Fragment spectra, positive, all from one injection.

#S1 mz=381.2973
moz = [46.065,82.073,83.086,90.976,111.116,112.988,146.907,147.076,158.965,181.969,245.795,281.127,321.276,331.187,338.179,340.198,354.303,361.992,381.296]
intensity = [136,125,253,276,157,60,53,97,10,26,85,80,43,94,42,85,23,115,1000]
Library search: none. Formula: undetermined. Precursor loses C2H4O2 to 321.276. Low-mass fragments fit 111.116 C8H15+, 83.086 C6H11+, 46.065 C2H8N+.

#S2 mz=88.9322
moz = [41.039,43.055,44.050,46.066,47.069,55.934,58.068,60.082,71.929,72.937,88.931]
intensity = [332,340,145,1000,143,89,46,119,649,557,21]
Reads as iron adduct ion (FeHO2+).

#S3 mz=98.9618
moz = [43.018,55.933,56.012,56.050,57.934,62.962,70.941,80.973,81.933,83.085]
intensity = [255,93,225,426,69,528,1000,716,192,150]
Likely inorganic or metal-containing ion.

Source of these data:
Organism: Homo sapiens
Mass spectrometer: 6545 Q-TOF LC/MS
Project: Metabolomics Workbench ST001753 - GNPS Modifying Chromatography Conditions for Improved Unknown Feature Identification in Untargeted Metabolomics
Keywords: GNPS
Accession: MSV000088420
